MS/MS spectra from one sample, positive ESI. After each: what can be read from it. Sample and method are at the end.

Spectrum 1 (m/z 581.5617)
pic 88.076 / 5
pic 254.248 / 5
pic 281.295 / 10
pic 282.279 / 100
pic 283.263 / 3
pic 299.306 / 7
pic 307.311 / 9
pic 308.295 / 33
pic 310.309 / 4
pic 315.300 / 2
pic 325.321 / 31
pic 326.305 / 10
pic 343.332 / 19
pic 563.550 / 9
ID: Ion formula C36H73N2O3+; adduct and structure open. Observed at 19.8 min.

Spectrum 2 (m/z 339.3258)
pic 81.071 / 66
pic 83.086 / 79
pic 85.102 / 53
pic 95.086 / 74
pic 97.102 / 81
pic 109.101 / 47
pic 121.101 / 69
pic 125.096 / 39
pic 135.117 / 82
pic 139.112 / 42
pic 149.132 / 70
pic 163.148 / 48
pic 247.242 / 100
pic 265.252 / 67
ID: Ion formula C22H43O2+; adduct and structure open. Observed at 20.3 min.
Annotated peaks: 163.148: C12H19+ (loss of C10H24O2); 149.132: C11H17+ (loss of C11H26O2); 139.112: C9H15O+; 135.117: C10H15+; 125.096: C8H13O+; 121.101: C9H13+; 109.101: C8H13+; 97.102: C7H13+; 95.086: C7H11+; 85.102: C6H13+; 83.086: C6H11+; 81.071: C6H9+

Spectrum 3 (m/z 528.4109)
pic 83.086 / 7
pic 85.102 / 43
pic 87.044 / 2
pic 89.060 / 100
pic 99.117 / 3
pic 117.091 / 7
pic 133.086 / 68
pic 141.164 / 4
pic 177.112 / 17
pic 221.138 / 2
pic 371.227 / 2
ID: Tentatively CCCCCCCCCCOCCOCCOCCOCCOCCOCCOCCOCCO or a related isomer (C26H54O9, [M+NH4]+). Observed at 20.4 min.
Annotated peaks: 133.086: C6H13O3+; 117.091: C6H13O2+; 89.060: C4H9O2+; 85.102: C6H13+; 83.086: C6H11+
Ranked candidates for C26H54O9 [M+NH4]+: CCCCCCCCCCOCCOCCOCCOCCOCCOCCOCCOCCO 0.47; CC(C)CCCCCCCOCCOCCOCCOCCOCCOCCOCCOCCO 0.08; CCCCCC(CCC)COCCOCCOCCOCCOCCOCCOCCOCCO 0.04; something else 0.41

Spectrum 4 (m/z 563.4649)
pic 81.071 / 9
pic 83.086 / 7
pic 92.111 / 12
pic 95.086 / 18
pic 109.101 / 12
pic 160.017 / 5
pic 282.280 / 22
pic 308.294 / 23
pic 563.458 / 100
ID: By mass alone: 109.101 C8H13+, 95.086 C7H11+, 83.086 C6H11+, 81.071 C6H9+. Observed at 20.3 min.

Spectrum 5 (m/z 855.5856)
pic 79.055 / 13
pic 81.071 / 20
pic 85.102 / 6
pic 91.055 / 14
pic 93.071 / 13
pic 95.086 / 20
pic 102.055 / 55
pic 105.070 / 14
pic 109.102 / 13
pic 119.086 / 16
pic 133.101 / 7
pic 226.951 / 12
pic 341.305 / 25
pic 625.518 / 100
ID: By mass alone: 133.101 C10H13+, 119.086 C9H11+, 109.102 C8H13+, 105.070 C8H9+, 102.055 C4H8NO2+, 95.086 C7H11+, 93.071 C7H9+, 91.055 C7H7+, 85.102 C6H13+, 81.071 C6H9+, 79.055 C6H7+. Observed at 20.2 min.

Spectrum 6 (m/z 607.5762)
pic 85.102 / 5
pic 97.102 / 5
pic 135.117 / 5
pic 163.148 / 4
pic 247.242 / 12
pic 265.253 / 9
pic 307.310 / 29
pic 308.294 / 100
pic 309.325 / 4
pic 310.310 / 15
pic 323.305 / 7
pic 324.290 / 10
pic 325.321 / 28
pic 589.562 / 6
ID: C38H75N2O3+; most likely C38H74N2O3 as [M+H]+. No structure assigned. Observed at 20.1 min.

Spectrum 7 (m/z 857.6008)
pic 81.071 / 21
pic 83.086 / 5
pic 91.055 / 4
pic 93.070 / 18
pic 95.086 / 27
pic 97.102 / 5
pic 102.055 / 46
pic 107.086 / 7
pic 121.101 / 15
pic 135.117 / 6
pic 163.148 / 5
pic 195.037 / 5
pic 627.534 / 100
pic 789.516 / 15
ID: By mass alone: 135.117 C10H15+, 121.101 C9H13+, 107.086 C8H11+, 102.055 C4H8NO2+, 97.102 C7H13+, 95.086 C7H11+, 93.070 C7H9+, 83.086 C6H11+, 81.071 C6H9+. Observed at 20.1 min.

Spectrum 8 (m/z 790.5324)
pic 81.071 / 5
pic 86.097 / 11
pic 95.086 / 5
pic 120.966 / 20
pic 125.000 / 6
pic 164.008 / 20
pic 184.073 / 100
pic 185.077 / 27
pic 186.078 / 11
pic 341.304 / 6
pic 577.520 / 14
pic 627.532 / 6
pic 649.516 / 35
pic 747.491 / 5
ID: Tentative composition C43H78NNaO8P+. Observed at 20.0 min.
Annotated peaks: 164.008: C2H8NNaO4P+; 95.086: C7H11+; 86.097: C5H12N+; 81.071: C6H9+

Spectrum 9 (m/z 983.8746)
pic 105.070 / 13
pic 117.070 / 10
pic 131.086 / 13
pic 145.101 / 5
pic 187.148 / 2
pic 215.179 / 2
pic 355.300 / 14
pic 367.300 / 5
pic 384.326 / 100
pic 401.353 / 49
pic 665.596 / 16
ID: By mass alone: 131.086 C10H11+, 117.070 C9H9+, 105.070 C8H9+. Observed at 19.9 min.

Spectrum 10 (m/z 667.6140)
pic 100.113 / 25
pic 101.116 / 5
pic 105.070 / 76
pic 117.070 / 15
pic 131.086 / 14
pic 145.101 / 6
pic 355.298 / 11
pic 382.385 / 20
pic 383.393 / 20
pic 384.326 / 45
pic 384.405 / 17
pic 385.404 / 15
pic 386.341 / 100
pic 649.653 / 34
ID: By mass alone: 131.086 C10H11+, 117.070 C9H9+, 105.070 C8H9+, 100.113 C6H14N+. Observed at 20.2 min.

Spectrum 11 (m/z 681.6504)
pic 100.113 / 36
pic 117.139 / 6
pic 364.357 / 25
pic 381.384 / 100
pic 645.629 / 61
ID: Ion formula C42H85N2O4+; adduct and structure open. Observed at 20.2 min.

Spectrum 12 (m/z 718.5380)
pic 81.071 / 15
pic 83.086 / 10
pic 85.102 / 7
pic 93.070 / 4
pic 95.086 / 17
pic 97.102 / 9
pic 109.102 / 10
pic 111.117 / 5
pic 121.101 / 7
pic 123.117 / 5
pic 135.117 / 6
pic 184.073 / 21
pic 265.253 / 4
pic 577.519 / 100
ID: Ion formula C39H77NO8P+; adduct and structure open. Observed at 20.0 min.

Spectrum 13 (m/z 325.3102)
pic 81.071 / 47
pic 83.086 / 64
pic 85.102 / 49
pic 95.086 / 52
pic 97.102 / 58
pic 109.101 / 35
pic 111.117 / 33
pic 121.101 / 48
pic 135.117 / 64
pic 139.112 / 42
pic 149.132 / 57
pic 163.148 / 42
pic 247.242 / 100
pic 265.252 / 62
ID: By mass alone: 121.101 C9H13+, 111.117 C8H15+, 109.101 C8H13+, 97.102 C7H13+, 95.086 C7H11+, 85.102 C6H13+, 83.086 C6H11+, 81.071 C6H9+. Observed at 20.0 min.

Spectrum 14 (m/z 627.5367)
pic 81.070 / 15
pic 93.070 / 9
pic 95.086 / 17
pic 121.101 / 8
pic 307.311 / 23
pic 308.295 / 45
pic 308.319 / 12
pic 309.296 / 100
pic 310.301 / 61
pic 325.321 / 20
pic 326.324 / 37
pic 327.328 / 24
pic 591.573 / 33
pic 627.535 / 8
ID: By mass alone: 95.086 C7H11+, 93.070 C7H9+, 81.070 C6H9+. Observed at 20.1 min.

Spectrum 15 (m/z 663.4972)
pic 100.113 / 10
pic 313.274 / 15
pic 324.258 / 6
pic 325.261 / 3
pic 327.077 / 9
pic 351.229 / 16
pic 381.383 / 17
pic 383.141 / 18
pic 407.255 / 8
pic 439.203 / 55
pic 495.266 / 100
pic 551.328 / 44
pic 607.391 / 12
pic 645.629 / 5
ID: Ion formula C41H68NaO5+; adduct and structure open. This ion alone may not settle the call. Observed at 20.4 min.

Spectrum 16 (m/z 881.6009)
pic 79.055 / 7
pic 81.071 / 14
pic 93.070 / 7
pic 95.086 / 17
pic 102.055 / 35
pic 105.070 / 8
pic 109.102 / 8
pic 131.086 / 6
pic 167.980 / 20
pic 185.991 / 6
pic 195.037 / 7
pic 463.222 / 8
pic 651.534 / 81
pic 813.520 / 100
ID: By mass alone: 131.086 C10H11+, 109.102 C8H13+, 105.070 C8H9+, 102.055 C4H8NO2+, 95.086 C7H11+, 93.070 C7H9+. Observed at 20.1 min.

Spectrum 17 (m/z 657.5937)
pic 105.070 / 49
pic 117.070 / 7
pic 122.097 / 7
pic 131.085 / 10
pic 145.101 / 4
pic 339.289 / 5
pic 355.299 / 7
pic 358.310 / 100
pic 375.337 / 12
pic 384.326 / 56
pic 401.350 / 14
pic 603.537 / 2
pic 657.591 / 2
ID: Tentative composition C42H77N2O3+. Observed at 20.1 min.

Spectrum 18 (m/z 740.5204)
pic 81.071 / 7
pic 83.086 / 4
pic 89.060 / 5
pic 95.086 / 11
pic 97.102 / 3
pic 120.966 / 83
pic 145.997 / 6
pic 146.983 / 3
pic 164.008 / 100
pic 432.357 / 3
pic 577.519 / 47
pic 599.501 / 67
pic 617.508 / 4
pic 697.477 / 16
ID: C39H76NNaO8P+; most likely C39H76NO8P as [M+Na]+. No structure assigned. Observed at 19.8 min.

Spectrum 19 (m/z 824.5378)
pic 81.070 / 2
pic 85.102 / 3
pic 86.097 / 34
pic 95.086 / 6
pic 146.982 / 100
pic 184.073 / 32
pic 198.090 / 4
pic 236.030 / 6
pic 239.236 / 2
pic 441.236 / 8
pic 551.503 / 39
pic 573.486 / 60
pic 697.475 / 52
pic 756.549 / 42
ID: By mass alone: 95.086 C7H11+, 86.097 C5H12N+. Observed at 19.8 min.

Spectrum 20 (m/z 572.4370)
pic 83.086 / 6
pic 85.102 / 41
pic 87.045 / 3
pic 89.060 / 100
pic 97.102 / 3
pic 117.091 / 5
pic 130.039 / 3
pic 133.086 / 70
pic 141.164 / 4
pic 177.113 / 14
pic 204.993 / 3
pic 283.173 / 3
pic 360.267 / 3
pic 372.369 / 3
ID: Tentatively CCCCCCCCCCOCCOCCOCCOCCOCCOCCOCCOCCOCCO or a related isomer (C28H58O10, [M+NH4]+). Observed at 20.0 min.
Annotated peaks: 177.113: C8H17O4+; 141.164: C10H21+; 133.086: C6H13O3+; 117.091: C6H13O2+; 89.060: C4H9O2+; 85.102: C6H13+; 83.086: C6H11+
Ranked candidates for C28H58O10 [M+NH4]+: CCCCCCCCCCOCCOCCOCCOCCOCCOCCOCCOCCOCCO 0.32; CC(C)CCCCCCCOCCOCCOCCOCCOCCOCCOCCOCCOCCO 0.04; something else 0.64

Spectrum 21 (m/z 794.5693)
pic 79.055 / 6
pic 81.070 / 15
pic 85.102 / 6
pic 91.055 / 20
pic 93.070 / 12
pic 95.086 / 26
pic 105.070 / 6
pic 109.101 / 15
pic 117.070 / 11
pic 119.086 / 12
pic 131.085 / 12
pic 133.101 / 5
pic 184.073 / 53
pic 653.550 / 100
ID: Ion formula C45H81NO8P+; adduct and structure open. Observed at 20.2 min.
Annotated peaks: 184.073: C5H15NO4P+; 133.101: C10H13+; 131.085: C10H11+; 119.086: C9H11+; 117.070: C9H9+; 109.101: C8H13+; 105.070: C8H9+; 95.086: C7H11+; 93.070: C7H9+; 91.055: C7H7+; 85.102: C6H13+; 81.070: C6H9+; 79.055: C6H7+

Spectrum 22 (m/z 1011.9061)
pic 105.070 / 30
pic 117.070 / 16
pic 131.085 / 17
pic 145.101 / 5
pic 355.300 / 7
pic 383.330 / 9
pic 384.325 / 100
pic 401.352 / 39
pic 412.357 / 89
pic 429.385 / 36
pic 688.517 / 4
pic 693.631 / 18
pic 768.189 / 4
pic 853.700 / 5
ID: By mass alone: 117.070 C9H9+, 105.070 C8H9+. Observed at 20.4 min.

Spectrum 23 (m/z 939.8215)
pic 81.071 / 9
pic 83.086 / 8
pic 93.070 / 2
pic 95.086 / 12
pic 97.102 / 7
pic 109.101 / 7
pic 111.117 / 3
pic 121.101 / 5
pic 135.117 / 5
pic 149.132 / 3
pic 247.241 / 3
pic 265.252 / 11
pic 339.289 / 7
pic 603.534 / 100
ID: By mass alone: 109.101 C8H13+, 97.102 C7H13+, 95.086 C7H11+, 83.086 C6H11+, 81.071 C6H9+. Observed at 19.8 min.

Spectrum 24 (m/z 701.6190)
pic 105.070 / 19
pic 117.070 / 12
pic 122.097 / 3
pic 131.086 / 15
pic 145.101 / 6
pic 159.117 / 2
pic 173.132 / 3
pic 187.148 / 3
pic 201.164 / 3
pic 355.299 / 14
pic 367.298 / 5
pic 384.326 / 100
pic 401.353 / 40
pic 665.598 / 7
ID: Tentative composition C44H81N2O4+. Class: Fatty Acyls. Observed at 19.8 min.
Annotated peaks: 367.298: C21H39N2O3+; 145.101: C11H13+; 131.086: C10H11+; 117.070: C9H9+; 105.070: C8H9+
Ranked candidates for C44H80N2O4 [M+H]+: CCCCCCC(O)CCCCCCCCCCC(=O)NCc1cccc(CNC(=O)CCCCCCCCCCC(O)CCCCCC)c1 0.42; something else 0.58

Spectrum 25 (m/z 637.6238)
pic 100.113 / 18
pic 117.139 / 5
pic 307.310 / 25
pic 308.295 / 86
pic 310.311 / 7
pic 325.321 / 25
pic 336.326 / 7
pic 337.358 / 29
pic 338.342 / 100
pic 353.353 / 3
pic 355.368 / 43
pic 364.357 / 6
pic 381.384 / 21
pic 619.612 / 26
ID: C40H81N2O3+; most likely C40H80N2O3 as [M+H]+. No structure assigned. Observed at 19.9 min.

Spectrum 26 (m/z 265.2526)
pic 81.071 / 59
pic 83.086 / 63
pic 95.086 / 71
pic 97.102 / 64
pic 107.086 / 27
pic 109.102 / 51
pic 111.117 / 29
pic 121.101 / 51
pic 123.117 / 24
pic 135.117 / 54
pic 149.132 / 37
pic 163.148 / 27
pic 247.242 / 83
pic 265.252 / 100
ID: Ion formula C18H33O+; adduct and structure open. Class: Fatty Acyls. Observed at 20.4 min.
Annotated peaks: 265.252: C18H33O+ precursor; 163.148: C12H19+ (loss of C6H14O); 149.132: C11H17+ (loss of C7H16O); 135.117: C10H15+ (loss of C8H18O); 123.117: C9H15+ (loss of C9H18O); 121.101: C9H13+ (loss of C9H20O); 111.117: C8H15+ (loss of C10H18O); 109.102: C8H13+ (loss of C10H20O); 107.086: C8H11+ (loss of C10H22O); 97.102: C7H13+ (loss of C11H20O); 95.086: C7H11+ (loss of C11H22O); 83.086: C6H11+ (loss of C12H22O); 81.071: C6H9+ (loss of C12H24O)

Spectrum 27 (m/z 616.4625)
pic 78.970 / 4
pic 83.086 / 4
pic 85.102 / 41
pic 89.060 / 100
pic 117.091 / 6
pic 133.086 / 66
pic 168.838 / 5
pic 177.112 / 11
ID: Tentatively CCCCCCCCCCOCCOCCOCCOCCOCCOCCOCCOCCOCCOCCO or a related isomer (C30H62O11, [M+NH4]+). Observed at 19.8 min.
Annotated peaks: 133.086: C6H13O3+; 117.091: C6H13O2+; 89.060: C4H9O2+; 85.102: C6H13+; 83.086: C6H11+
Ranked candidates for C30H62O11 [M+NH4]+: CCCCCCCCCCOCCOCCOCCOCCOCCOCCOCCOCCOCCOCCO 0.37; something else 0.63

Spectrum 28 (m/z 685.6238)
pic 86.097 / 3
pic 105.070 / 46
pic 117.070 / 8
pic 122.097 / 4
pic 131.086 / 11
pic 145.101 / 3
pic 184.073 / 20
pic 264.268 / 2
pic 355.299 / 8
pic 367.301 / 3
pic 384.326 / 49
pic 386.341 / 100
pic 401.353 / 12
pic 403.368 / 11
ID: Tentative composition C44H81N2O3+. Observed at 19.7 min.

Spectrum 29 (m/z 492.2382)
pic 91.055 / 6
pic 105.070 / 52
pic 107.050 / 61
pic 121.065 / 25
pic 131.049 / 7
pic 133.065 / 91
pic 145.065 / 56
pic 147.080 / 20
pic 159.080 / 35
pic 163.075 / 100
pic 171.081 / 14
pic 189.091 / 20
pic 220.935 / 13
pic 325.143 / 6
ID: C29H34NO6+; most likely C29H30O6 as [M+NH4]+. No structure assigned. Observed at 19.9 min.
Annotated peaks: 171.081: C12H11O+; 163.075: C10H11O2+; 159.080: C11H11O+; 147.080: C10H11O+; 145.065: C10H9O+; 133.065: C9H9O+; 131.049: C9H7O+; 121.065: C8H9O+; 107.050: C7H7O+; 105.070: C8H9+; 91.055: C7H7+
Ranked candidates for C29H30O6 [M+NH4]+: c1ccc(OCC2CO2)c(Cc2cccc(Cc3ccccc3OCC3CO3)c2OCC2CO2)c1 0.09; CC(c1ccc(OCC2CO2)cc1)(c1ccc(OCC2CO2)cc1)c1ccc(OCC2CO2)cc1 0.06; c1cc(OCC2CO2)ccc1Cc1ccc(Cc2ccc(OCC3CO3)cc2)c(OCC2CO2)c1 0.04; something else 0.81

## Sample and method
Source: Homo sapiens
Acquired on: Exactive (Thermo Scientific)
Study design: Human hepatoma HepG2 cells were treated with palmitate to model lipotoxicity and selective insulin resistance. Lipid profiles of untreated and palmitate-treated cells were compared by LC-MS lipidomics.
This injection: extract: chloroform/methanol; material: hepatoma cells; strain: HepG2; treatment: palmitate
Title: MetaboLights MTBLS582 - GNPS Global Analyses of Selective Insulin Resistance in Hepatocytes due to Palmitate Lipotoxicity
